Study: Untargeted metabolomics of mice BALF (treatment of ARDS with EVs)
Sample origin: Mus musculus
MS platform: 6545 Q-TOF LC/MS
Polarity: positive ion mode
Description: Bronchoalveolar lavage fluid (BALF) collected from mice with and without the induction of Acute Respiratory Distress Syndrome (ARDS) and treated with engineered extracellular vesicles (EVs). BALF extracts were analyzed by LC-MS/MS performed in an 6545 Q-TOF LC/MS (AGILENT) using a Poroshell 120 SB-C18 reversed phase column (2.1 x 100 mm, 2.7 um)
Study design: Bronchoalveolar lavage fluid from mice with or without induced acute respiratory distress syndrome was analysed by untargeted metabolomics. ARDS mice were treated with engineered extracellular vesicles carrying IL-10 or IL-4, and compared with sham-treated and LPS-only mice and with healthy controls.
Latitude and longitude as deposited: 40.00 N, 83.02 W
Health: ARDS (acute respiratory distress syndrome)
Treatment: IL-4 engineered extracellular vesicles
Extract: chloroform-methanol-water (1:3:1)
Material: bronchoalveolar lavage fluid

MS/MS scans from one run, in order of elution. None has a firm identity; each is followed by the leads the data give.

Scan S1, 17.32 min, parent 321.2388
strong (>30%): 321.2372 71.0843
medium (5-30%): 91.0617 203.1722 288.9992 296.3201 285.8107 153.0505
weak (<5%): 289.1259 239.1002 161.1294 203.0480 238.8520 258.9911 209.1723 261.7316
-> Not annotated.

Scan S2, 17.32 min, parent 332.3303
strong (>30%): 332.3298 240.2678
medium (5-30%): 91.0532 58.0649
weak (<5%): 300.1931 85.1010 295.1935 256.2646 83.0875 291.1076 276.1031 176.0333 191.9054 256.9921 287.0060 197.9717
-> [M]+ of C23H42N; a weak lead is Benzyl-dimethyl-tetradecylammonium, CCCCCCCCCCCCCC[N+](C)(C)Cc1ccccc1 or something close to it. This scan alone may not settle the call.
Peak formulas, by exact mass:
332.3298 = C23H42N+ precursor
240.2678 = C16H34N+ loss of C7H8
91.0532 = C7H7+
85.1010 = C6H13+
58.0649 = C3H8N+
Structure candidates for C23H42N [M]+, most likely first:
Benzyl-dimethyl-tetradecylammonium, CCCCCCCCCCCCCC[N+](C)(C)Cc1ccccc1: 0.30
something else: 0.70

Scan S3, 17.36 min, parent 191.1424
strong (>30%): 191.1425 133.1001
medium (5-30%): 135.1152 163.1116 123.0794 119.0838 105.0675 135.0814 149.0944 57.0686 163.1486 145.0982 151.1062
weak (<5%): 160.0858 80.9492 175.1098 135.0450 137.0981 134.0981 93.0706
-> Ion formula probably C13H19O+. This spectrum alone may not be enough to confirm it.
Peak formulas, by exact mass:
191.1425 = C13H19O+ precursor
175.1098 = C12H15O+ loss of CH4
163.1116 = C11H15O+ loss of C2H4
135.1152 = C10H15+ loss of C3H4O
133.1001 = C10H13+ loss of C3H6O
123.0794 = C8H11O+ loss of C5H8
57.0686 = C4H9+ loss of C9H10O

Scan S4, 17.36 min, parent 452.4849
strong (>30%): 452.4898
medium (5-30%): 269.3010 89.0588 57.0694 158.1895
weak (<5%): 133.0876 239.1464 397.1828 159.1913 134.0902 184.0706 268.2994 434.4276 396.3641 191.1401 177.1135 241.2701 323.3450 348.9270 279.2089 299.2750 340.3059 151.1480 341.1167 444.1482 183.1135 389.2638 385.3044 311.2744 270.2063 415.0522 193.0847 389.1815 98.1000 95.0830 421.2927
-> No annotation.

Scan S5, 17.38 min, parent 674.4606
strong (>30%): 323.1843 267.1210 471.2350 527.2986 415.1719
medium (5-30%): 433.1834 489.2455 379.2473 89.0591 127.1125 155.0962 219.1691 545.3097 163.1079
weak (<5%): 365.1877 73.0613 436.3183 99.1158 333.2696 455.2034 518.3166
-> [M+NH4]+ of C39H60O8, probably CC(C)(C)c1cc(CCC(=O)OCC(CO)(CO)COC(=O)CCc2cc(C(C)(C)C)c(O)c(C(C)(C)C)c2)cc(C(C)(C)C)c1O.
Peak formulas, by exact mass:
545.3097 = C31H45O8+ loss of C8H19N
489.2455 = C27H37O8+ loss of C12H27N
436.3183 = C29H42NO2+
433.1834 = C23H29O8+
379.2473 = C22H35O5+
365.1877 = C27H25O+
323.1843 = C18H27O5+
267.1210 = C14H19O5+
99.1158 = C7H15+
Structure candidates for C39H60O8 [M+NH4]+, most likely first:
CC(C)(C)c1cc(CCC(=O)OCC(CO)(CO)COC(=O)CCc2cc(C(C)(C)C)c(O)c(C(C)(C)C)c2)cc(C(C)(C)C)c1O: 0.74
something else: 0.26

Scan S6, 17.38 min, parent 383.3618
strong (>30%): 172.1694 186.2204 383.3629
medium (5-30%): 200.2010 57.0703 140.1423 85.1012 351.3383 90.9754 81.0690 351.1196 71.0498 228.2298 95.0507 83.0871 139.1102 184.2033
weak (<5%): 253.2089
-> Likely formula C23H46N2O2 ([M+H]+, ion C23H47N2O2+).
Peak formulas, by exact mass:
383.3629 = C23H47N2O2+ precursor
228.2298 = C14H30NO+ loss of C9H17NO
200.2010 = C12H26NO+ loss of C11H21NO
186.2204 = C12H28N+ loss of C11H19NO2
172.1694 = C10H22NO+
140.1423 = C9H18N+
139.1102 = C9H15O+
85.1012 = C6H13+
81.0690 = C6H9+
57.0703 = C4H9+

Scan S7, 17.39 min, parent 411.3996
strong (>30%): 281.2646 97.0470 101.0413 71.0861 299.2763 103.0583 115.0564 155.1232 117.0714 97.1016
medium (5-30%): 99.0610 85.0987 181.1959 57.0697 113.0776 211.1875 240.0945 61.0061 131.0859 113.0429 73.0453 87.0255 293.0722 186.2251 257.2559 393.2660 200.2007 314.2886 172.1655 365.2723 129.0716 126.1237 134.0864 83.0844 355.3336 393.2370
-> No annotation.

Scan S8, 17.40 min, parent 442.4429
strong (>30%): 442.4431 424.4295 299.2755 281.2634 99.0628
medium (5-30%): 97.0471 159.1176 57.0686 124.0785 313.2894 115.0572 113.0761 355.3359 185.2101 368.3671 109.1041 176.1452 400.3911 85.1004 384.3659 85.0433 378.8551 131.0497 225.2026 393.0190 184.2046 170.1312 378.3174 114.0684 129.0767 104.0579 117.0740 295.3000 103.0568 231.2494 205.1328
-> Unassigned.
